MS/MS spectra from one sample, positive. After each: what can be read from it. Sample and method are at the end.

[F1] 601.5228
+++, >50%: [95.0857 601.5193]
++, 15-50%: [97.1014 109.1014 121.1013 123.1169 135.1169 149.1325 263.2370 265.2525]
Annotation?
Ion C39H69O4+, likely [M+H-H2O]+ of C39H70O5; structure open. It comes off at 65.4 min.
Assigned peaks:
  95.0857 C7H11+
  97.1014 C7H13+
  109.1014 C8H13+
  121.1013 C9H13+
  123.1169 C9H15+
  135.1169 C10H15+
  149.1325 C11H17+
  263.2370 C18H31O+
  265.2525 C18H33O+
  601.5193 C39H69O4+ (precursor)

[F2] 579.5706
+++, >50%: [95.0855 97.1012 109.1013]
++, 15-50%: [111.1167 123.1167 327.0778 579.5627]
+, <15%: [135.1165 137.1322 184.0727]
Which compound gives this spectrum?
Ranked ion formulas (unconfirmed): C38H75O3+, score 0.70. Top candidate: [M+H]+ of C38H74O3. Assuming C38H75O3+: assigned ions: 137.1322 C10H17+, 135.1165 C10H15+, 123.1167 C9H15+, 111.1167 C8H15+, 109.1013 C8H13+, 97.1012 C7H13+, 95.0855 C7H11+. It comes off at 65.3 min.

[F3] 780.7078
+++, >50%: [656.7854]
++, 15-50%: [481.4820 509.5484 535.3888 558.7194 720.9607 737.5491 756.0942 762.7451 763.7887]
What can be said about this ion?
Tentative composition C48H94NO6+. Some main peaks are unassigned, so the spectrum may be mixed. It comes off at 68.3 min.

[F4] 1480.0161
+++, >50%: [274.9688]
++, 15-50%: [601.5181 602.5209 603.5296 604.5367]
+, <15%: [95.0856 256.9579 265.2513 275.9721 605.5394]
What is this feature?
Ion C81H148NaO17P2+, likely [M+Na]+ of C81H148O17P2; structure open. What was isolated is the M+2 isotope of that ion. It comes off at 65.8 min.

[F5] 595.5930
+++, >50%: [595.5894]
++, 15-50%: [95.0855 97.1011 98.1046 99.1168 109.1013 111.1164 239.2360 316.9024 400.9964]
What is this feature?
Fragments with one fitting formula: 111.1164 C8H15+, 109.1013 C8H13+, 99.1168 C7H15+, 97.1011 C7H13+, 95.0855 C7H11+. It comes off at 66.0 min.

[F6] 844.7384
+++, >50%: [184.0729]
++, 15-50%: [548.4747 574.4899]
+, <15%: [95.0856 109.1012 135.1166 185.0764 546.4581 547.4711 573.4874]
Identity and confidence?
Fragments with one fitting formula: 135.1166 C10H15+, 109.1012 C8H13+, 95.0856 C7H11+. It comes off at 68.3 min.

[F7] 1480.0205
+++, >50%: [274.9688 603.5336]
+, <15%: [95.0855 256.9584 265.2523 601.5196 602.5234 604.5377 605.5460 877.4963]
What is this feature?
Ion C81H150NaO17P2+, likely [M+Na]+ of C81H150O17P2; structure open. Likely class: Glycerophospholipids. It comes off at 66.9 min.
Assigned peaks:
  95.0855 C7H11+
  256.9584 C3H8NaO8P2+
  265.2523 C18H33O+
  274.9688 C3H10NaO9P2+

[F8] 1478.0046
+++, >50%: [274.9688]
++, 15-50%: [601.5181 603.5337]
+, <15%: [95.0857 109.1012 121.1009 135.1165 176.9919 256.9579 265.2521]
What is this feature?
A weak lead: CL 72:5, C81H148O17P2, [M+Na]+. It comes off at 66.1 min.
Assigned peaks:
  95.0857 C7H11+
  109.1012 C8H13+
  256.9579 C3H8NaO8P2+
  265.2521 C18H33O+
  274.9688 C3H10NaO9P2+

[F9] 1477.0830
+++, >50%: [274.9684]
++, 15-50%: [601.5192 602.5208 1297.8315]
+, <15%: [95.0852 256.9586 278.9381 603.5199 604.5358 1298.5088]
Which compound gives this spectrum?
Fragments with one fitting formula: 95.0852 C7H11+. It comes off at 66.5 min.

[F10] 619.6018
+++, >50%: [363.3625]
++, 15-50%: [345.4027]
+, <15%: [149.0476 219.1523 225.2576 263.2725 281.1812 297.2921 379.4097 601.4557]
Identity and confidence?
Tentative composition C41H79O3+. It comes off at 65.9 min.
Assigned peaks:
  225.2576 C16H33+
  263.2725 C19H35+
  363.3625 C25H47O+

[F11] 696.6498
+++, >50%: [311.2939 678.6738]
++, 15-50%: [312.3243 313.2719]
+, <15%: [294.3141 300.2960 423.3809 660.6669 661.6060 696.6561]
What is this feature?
Tentative composition C43H86NO5+. A better scan would help confirm this. It comes off at 65.8 min.
Assigned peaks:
  294.3141 C20H40N+
  311.2939 C20H39O2+
  312.3243 C20H42NO+
  313.2719 C19H37O3+
  423.3809 C27H51O3+
  696.6561 C43H86NO5+ (precursor)

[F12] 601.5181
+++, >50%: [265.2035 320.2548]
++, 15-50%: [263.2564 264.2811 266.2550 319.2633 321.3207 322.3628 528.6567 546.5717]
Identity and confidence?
Tentative composition C39H69O4+. A better scan would help confirm this. Some main peaks are unassigned, so the spectrum may be mixed. It comes off at 65.1 min.

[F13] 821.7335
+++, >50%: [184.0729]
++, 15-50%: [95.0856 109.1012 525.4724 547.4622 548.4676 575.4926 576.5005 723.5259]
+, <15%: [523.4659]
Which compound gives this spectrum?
Fragments with one fitting formula: 109.1012 C8H13+, 95.0856 C7H11+. It comes off at 68.4 min.

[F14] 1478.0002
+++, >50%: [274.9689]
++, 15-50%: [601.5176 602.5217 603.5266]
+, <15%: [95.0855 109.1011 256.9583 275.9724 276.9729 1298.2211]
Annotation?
A weak lead: CL 72:5, C81H148O17P2, [M+Na]+. It comes off at 65.0 min.
Assigned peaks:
  95.0855 C7H11+
  256.9583 C3H8NaO8P2+
  274.9689 C3H10NaO9P2+

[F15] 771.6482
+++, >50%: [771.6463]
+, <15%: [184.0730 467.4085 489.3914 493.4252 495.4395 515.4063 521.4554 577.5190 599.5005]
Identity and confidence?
No confident match or formula. It comes off at 68.0 min.

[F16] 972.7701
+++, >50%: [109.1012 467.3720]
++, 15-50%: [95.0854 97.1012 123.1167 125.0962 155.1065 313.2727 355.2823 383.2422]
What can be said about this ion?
Fragments with one fitting formula: 125.0962 C8H13O+, 123.1167 C9H15+, 109.1012 C8H13+, 97.1012 C7H13+, 95.0854 C7H11+. It comes off at 66.3 min.

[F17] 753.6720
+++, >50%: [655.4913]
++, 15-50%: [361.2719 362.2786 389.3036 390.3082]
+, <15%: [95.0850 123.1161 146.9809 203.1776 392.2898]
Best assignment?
Fragments with one fitting formula: 123.1161 C9H15+, 95.0850 C7H11+. It comes off at 66.6 min.

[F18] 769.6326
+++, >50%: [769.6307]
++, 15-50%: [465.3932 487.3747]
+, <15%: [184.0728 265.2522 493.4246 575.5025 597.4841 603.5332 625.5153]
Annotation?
Not annotated. It comes off at 66.9 min.

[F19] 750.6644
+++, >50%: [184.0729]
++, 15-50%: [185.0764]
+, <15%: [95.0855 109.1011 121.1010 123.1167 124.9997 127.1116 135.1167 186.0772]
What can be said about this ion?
Fragments with one fitting formula: 135.1167 C10H15+, 121.1010 C9H13+, 109.1011 C8H13+, 95.0855 C7H11+. It comes off at 66.3 min.

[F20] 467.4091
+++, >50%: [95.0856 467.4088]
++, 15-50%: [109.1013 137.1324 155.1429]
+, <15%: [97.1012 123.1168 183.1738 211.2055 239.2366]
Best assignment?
Tentative composition C29H55O4+. It comes off at 67.9 min.
Assigned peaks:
  95.0856 C7H11+
  97.1012 C7H13+
  109.1013 C8H13+
  123.1168 C9H15+
  137.1324 C10H17+
  155.1429 C10H19O+
  183.1738 C12H23O+
  211.2055 C14H27O+
  239.2366 C16H31O+
  467.4088 C29H55O4+ (precursor)

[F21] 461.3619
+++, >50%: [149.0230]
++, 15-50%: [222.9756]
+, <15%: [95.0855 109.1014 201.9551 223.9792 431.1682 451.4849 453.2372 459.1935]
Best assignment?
Tentative composition C29H49O4+. A better scan would help confirm this. It comes off at 68.1 min.
Candidates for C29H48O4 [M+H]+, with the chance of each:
  1-O-decyl 2-O-undecyl benzene-1,2-dicarboxylate, CCCCCCCCCCCOC(=O)c1ccccc1C(=O)OCCCCCCCCCC, p=0.11
  something else, p=0.89
Assigned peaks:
  95.0855 C7H11+
  109.1014 C8H13+
  149.0230 C8H5O3+

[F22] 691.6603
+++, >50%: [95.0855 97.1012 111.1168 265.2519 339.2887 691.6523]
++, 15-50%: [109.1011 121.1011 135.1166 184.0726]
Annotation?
Ranked ion formulas (unconfirmed): C45H87O4+, score 0.86. Top candidate: [M+H]+ of C45H86O4. Assuming C45H87O4+: main product ions: 339.2887 C21H39O3+, 265.2519 C18H33O+, 135.1166 C10H15+, 121.1011 C9H13+, 111.1168 C8H15+, 109.1011 C8H13+, 97.1012 C7H13+, 95.0855 C7H11+. It comes off at 67.4 min.

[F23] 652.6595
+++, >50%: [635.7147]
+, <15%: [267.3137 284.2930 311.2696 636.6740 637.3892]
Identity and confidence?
Composition C42H86NO3+; not identified further. A better scan would help confirm this. Some main peaks are unassigned, so the spectrum may be mixed. It comes off at 65.2 min.

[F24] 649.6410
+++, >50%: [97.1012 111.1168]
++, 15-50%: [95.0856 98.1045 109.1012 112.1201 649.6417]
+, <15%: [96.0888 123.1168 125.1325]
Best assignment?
Fragments with one fitting formula: 125.1325 C9H17+, 123.1168 C9H15+, 111.1168 C8H15+, 109.1012 C8H13+, 97.1012 C7H13+, 95.0856 C7H11+. It comes off at 67.5 min.

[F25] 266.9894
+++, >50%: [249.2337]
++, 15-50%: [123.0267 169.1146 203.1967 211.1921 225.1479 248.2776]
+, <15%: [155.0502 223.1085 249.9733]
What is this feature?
Reads as inorganic or metal-containing ion. A better scan would help confirm this. It comes off at 67.1 min.

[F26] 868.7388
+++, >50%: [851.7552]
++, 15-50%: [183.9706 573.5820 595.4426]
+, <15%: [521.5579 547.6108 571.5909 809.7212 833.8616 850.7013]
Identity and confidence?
Tentative composition C55H98NO6+. Some main peaks are unassigned, so the spectrum may be mixed. It comes off at 67.9 min.

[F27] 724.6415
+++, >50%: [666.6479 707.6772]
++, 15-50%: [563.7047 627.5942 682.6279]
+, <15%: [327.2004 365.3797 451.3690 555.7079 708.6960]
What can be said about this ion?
Composition C44H86NO6+; not identified further. A better scan would help confirm this. It comes off at 66.1 min.

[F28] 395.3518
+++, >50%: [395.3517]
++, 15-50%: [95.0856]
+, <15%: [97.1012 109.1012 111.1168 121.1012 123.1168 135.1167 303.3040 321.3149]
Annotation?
A weak lead: MG 22:1, C25H48O4, [M+H-H2O]+. It comes off at 66.0 min.
Assigned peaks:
  95.0856 C7H11+
  97.1012 C7H13+
  109.1012 C8H13+
  111.1168 C8H15+
  121.1012 C9H13+
  123.1168 C9H15+
  135.1167 C10H15+
  303.3040 C22H39+ (loss of C3H8O3)
  321.3149 C22H41O+ (loss of C3H6O2)
  395.3517 C25H47O3+ (precursor)

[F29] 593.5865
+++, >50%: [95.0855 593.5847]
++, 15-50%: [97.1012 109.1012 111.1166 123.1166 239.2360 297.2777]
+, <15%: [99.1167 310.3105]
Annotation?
Ranked ion formulas (unconfirmed): C39H77O3+, score 0.84. Top candidate: [M+H]+ of C39H76O3. Assuming C39H77O3+: peaks explained: 297.2777 C19H37O2+, 239.2360 C16H31O+, 123.1166 C9H15+, 111.1166 C8H15+, 109.1012 C8H13+, 99.1167 C7H15+, 97.1012 C7H13+, 95.0855 C7H11+. It comes off at 65.9 min.

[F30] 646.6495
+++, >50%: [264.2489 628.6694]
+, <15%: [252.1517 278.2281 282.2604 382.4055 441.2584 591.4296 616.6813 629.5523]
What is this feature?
Composition C43H84NO2+; not identified further. A better scan would help confirm this. Some main peaks are unassigned, so the spectrum may be mixed. It comes off at 65.6 min.

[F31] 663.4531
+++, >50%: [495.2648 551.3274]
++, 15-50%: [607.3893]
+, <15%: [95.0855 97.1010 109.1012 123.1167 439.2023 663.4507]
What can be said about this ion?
Likely Tris(2,4-di-tert-butylphenyl)phosphate, CC(C)(C)c1ccc(OP(=O)(Oc2ccc(C(C)(C)C)cc2C(C)(C)C)Oc2ccc(C(C)(C)C)cc2C(C)(C)C)c(C(C)(C)C)c1 (C42H63O4P, [M+H]+). Likely class: Organic phosphoric acids and derivatives. It comes off at 65.7 min.
Candidates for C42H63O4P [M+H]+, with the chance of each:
  Tris(2,4-di-tert-butylphenyl)phosphate, CC(C)(C)c1ccc(OP(=O)(Oc2ccc(C(C)(C)C)cc2C(C)(C)C)Oc2ccc(C(C)(C)C)cc2C(C)(C)C)c(C(C)(C)C)c1, p=0.80
  tris(3,5-ditert-butylphenyl) phosphate, CC(C)(C)c1cc(OP(=O)(Oc2cc(C(C)(C)C)cc(C(C)(C)C)c2)Oc2cc(C(C)(C)C)cc(C(C)(C)C)c2)cc(C(C)(C)C)c1, p=0.04
  something else, p=0.16
Assigned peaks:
  439.2023 C26H32O4P+
  495.2648 C30H40O4P+ (loss of C12H24)
  551.3274 C34H48O4P+ (loss of C8H16)
  607.3893 C38H56O4P+ (loss of C4H8)
  663.4507 C42H64O4P+ (precursor)

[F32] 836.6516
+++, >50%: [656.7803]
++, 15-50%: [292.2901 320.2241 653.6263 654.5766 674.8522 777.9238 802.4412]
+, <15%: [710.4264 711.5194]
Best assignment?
Composition C49H91NO7P+; not identified further. A better scan would help confirm this. It comes off at 64.9 min.

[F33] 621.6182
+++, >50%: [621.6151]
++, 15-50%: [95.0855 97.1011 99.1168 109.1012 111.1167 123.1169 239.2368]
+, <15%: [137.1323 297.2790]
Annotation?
Ranked ion formulas (unconfirmed): C41H81O3+, score 0.90. Top candidate: [M+H]+ of C41H80O3. Assuming C41H81O3+: assigned ions: 297.2790 C19H37O2+, 239.2368 C16H31O+, 137.1323 C10H17+, 123.1169 C9H15+, 111.1167 C8H15+, 109.1012 C8H13+, 99.1168 C7H15+, 97.1011 C7H13+, 95.0855 C7H11+. It comes off at 67.4 min.

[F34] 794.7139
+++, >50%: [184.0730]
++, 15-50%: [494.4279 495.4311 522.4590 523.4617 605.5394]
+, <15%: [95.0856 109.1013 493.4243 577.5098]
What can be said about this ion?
Fragments with one fitting formula: 109.1013 C8H13+, 95.0856 C7H11+. It comes off at 67.9 min.

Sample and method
Organism: Homo sapiens
Instrument: LTQ Orbitrap Velos
Material: cultured lung cells, lipid extract
Extract: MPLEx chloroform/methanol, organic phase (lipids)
Strain: Calu-3
Treatment: pandemic H1N1 influenza virus (Cal04)
Method: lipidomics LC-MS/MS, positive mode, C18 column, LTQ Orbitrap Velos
Time: 36 h
Title: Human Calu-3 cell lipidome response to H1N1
